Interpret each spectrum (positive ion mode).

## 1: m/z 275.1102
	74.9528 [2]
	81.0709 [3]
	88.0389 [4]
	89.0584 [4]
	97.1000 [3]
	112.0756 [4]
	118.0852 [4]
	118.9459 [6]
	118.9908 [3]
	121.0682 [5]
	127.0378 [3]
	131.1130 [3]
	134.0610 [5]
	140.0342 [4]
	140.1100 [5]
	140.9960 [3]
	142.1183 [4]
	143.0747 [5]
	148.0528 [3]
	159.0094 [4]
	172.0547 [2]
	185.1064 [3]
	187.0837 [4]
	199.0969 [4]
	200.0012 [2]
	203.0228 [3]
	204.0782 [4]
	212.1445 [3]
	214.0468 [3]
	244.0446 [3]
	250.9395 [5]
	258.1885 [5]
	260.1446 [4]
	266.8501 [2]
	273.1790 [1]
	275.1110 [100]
By mass alone: 140.0342 C6H6NO3+, 118.0852 C5H12NO2+, 112.0756 C6H10NO+, 88.0389 C3H6NO2+. RT = 44 s

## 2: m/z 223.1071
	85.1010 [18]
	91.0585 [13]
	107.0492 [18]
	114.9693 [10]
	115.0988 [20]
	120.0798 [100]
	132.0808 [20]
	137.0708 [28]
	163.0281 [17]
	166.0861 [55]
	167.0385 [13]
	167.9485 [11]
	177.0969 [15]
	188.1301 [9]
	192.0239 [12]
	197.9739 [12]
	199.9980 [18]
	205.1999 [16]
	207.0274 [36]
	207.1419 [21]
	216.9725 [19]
[M+H]+ of C11H14N2O3; a weak lead is Glycyl-phenylalanine, NCC(=O)NC(Cc1ccccc1)C(=O)O or something close to it. RT = 77 s

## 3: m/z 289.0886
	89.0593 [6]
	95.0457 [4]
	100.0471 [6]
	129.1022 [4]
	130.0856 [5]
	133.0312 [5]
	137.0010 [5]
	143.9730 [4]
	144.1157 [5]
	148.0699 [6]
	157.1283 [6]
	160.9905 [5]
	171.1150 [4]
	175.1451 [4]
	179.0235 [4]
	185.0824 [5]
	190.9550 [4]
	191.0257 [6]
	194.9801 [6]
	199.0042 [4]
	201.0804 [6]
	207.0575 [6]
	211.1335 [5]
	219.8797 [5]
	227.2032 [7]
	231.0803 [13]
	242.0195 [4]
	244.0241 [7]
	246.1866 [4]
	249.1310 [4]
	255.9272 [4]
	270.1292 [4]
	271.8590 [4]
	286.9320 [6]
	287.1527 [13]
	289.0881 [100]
Precursor loses C2H8NO4P to 148.0699. By mass alone: 89.0593 C4H9O2+. Commonly read as 89.0593 (polyethylene glycol unit), though other structures fit. RT = 87 s

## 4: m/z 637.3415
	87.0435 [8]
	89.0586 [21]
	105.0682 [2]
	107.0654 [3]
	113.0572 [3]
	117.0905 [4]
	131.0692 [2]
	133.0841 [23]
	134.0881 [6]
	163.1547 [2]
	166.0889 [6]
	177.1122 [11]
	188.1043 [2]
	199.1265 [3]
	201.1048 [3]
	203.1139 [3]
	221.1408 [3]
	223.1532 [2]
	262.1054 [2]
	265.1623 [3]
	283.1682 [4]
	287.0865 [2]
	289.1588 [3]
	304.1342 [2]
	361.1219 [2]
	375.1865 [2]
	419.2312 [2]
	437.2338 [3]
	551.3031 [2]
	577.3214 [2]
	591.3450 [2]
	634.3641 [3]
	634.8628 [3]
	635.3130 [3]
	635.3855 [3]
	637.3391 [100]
By mass alone: 163.1547 C6H19N4O+, 117.0905 C6H13O2+, 87.0435 C4H7O2+. RT = 175 s

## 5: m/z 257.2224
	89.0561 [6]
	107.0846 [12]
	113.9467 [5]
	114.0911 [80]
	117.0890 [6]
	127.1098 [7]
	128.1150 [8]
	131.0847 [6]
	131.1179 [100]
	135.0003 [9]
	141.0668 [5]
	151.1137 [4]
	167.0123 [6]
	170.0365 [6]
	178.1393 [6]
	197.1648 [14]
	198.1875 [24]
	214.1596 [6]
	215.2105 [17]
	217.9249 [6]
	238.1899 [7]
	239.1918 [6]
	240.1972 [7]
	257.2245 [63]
Precursor loses C2H2O to 215.2105. Tentative formulas, best first: C14H29N2O2+ 0.79. If right, neutral C14H28N2O2, [M+H]+. Assuming C14H29N2O2+: fragments: 215.2105 C12H27N2O+, 197.1648 C11H21N2O+, 131.1179 C6H15N2O+, 131.0847 C10H11+, 114.0911 C6H12NO+, 107.0846 C8H11+. RT = 185 s

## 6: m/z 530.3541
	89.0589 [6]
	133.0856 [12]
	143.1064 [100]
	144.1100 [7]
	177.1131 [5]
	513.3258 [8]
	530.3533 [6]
Likely CCCCCC(=O)OCCOCCOCCOCCOCCOCCOCCOCCOCCO (C24H48O11, [M+NH4]+). Likely class: Fatty Acyls. RT = 194 s.
Peak assignments: 530.3533 = precursor; 513.3258 = C24H49O11+ (NH3 lost); 143.1064 = C8H15O2+ (piece *CCOC(=O)CCCCC); 133.0856 = C6H13O3+ (piece *CCOCCOCCO); 89.0589 = C4H9O2+ (piece *CCOCCO)
Possible structures for C24H48O11 [M+NH4]+ (probability): CCCCCC(=O)OCCOCCOCCOCCOCCOCCOCCOCCOCCO, p=0.71; something else, p=0.29

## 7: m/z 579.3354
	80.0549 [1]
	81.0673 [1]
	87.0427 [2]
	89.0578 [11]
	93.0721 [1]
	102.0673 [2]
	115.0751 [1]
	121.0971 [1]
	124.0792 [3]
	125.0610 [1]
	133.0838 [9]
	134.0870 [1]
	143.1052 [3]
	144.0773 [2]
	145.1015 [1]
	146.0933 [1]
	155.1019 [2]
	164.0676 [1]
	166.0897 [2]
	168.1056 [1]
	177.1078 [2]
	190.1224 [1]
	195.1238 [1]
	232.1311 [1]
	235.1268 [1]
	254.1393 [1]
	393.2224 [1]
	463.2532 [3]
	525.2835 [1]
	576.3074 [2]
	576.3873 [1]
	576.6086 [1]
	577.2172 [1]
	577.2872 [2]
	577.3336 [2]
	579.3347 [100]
Tentative composition C26H52NaO12+. This ion alone may not settle the call. RT = 197 s

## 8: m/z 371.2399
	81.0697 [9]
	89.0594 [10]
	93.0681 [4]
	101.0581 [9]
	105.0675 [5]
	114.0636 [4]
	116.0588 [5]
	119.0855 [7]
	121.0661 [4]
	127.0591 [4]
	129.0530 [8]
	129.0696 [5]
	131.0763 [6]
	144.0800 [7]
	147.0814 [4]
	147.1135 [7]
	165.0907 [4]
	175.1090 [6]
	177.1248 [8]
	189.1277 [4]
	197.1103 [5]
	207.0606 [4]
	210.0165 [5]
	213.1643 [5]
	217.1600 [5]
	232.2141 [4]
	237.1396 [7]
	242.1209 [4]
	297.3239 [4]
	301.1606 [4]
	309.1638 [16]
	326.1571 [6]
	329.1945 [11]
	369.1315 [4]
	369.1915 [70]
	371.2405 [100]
By mass alone: 144.0800 C10H10N+, 129.0696 C10H9+, 119.0855 C9H11+, 89.0594 C4H9O2+, 81.0697 C6H9+. RT = 205 s

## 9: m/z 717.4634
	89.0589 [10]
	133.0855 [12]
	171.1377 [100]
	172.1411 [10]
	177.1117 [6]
Likely CCCCCCCC(=O)OCCOCCOCCOCCOCCOCCOCCOCCOCCOCCOCCOCCOCCO (C34H68O15, [M+H]+). Likely class: Fatty Acyls. RT = 230 s.
Peak assignments: 177.1117 = C8H17O4+ (piece *CCOCCOCCOCCO); 171.1377 = C10H19O2+ (piece *CCOC(=O)CCCCCCC); 133.0855 = C6H13O3+ (piece *CCOCCOCCO); 89.0589 = C4H9O2+ (piece *CCOCCO)
Possible structures for C34H68O15 [M+H]+ (probability): CCCCCCCC(=O)OCCOCCOCCOCCOCCOCCOCCOCCOCCOCCOCCOCCOCCO, p=0.75; something else, p=0.25

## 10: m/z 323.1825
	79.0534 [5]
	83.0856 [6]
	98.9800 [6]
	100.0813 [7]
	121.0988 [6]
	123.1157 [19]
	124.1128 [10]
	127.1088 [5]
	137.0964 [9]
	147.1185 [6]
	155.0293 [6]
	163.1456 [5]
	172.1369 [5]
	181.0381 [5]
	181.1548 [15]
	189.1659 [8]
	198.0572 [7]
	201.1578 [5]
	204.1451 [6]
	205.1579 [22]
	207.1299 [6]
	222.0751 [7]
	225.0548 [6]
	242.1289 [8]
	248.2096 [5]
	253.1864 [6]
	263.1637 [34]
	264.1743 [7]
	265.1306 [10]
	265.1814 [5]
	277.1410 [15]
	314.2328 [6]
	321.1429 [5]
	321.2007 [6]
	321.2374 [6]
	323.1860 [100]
Precursor loses C2H6O to 277.1410. By mass alone: 83.0856 C6H11+, 79.0534 C6H7+. RT = 236 s

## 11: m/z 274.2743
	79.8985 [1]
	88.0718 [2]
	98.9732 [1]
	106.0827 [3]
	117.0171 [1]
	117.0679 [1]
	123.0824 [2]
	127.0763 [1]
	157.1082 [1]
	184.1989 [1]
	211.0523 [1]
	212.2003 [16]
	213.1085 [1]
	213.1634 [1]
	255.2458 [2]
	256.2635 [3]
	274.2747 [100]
[M+H]+ of C16H35NO2; a weak lead is Lauryldiethanolamine, CCCCCCCCCCCCN(CCO)CCO or something close to it. Likely class: Organonitrogen compounds. This scan alone may not settle the call. RT = 241 s.
Peak assignments: 274.2747 = precursor; 256.2635 = C16H34NO+ (H2O lost); 212.2003 = C13H26NO+ (C3H10O lost)
Possible structures (probability): Lauryldiethanolamine, CCCCCCCCCCCCN(CCO)CCO as [M+H]+, p=0.30; Palmitic acid, CCCCCCCCCCCCCCCC(=O)O as [M+NH4]+, p=0.11; something else, p=0.59

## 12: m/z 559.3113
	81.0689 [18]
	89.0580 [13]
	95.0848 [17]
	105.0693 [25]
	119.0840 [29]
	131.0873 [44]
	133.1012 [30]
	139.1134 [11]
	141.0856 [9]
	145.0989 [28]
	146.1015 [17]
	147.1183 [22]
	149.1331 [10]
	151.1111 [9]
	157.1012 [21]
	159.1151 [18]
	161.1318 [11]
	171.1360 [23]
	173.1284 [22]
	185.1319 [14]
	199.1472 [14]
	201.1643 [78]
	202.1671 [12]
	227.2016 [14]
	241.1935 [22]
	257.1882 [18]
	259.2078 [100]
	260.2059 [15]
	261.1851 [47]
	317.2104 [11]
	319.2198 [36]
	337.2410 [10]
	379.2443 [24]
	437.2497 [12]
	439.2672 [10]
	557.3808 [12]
Tentative composition C28H47O11+. RT = 256 s

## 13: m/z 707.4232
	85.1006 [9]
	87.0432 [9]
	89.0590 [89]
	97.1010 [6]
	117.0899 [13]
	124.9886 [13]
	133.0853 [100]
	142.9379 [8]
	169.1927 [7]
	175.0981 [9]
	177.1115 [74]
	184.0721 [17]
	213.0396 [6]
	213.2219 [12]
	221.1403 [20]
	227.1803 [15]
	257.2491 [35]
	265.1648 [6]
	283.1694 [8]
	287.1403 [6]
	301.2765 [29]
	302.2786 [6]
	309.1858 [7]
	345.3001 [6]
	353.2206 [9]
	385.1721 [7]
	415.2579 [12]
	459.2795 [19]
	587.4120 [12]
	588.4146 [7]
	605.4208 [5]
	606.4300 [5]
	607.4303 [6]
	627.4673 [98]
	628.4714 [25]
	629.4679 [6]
Ion C32H67O14S+, likely [M+H]+ of C32H66O14S; structure open. RT = 272 s.
Peak assignments: 627.4673 = C32H67O11+ (SO3 lost); 459.2795 = C20H43O11+; 345.3001 = C20H41O4+; 283.1694 = C19H23O2+; 265.1648 = C12H25O6+; 213.0396 = C9H9O6+; 184.0721 = C9H12O4+•; 177.1115 = C8H17O4+; 133.0853 = C6H13O3+; 117.0899 = C6H13O2+; 97.1010 = C7H13+; 89.0590 = C4H9O2+; 87.0432 = C4H7O2+; 85.1006 = C6H13+
Possible structures for C32H66O14S [M+H]+ (probability): CCCCCCCCCCCCOCCOCCOCCOCCOCCOCCOCCOCCOCCOCCOS(=O)(=O)O, p=0.30; something else, p=0.70

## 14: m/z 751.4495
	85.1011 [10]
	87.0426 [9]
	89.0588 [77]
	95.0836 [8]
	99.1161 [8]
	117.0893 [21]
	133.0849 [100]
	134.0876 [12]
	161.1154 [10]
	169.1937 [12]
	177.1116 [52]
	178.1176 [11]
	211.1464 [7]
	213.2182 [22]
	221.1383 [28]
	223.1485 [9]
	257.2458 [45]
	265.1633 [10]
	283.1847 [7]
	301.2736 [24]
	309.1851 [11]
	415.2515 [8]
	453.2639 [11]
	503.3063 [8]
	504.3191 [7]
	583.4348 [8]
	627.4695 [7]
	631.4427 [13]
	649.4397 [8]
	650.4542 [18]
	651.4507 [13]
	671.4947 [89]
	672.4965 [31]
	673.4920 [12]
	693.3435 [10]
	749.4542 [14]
Tentative composition C34H71O15S+. RT = 272 s.
Peak assignments: 671.4947 = C34H71O12+ (SO3 lost); 503.3063 = C22H47O12+; 415.2515 = C18H39O10+; 309.1851 = C21H25O2+; 301.2736 = C18H37O3+; 265.1633 = C12H25O6+; 257.2458 = C16H33O2+; 221.1383 = C10H21O5+; 177.1116 = C8H17O4+; 169.1937 = C12H25+; 133.0849 = C6H13O3+; 99.1161 = C7H15+; 89.0588 = C4H9O2+; 85.1011 = C6H13+
Possible structures for C34H70O15S [M+H]+ (probability): CCCCCCCCCCCCOCCOCCOCCOCCOCCOCCOCCOCCOCCOCCOCCOS(=O)(=O)O, p=0.43; something else, p=0.57

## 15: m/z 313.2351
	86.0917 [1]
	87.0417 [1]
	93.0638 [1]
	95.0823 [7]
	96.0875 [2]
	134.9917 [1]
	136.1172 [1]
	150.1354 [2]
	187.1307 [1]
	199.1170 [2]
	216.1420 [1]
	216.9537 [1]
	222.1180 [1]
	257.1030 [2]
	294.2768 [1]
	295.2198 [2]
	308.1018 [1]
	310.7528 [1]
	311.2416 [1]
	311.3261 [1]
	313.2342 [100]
The ion is C16H34NaO4+. This ion alone may not settle the call. RT = 277 s

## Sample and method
Organism: Homo sapiens
Instrument: maXis
Material: feces (swab extract)
Extract: 90% ethanol
Method: RP C18 LC-MS/MS positive, maXis qTOF
Title: AMG 500 antibiotics 09222016
Repository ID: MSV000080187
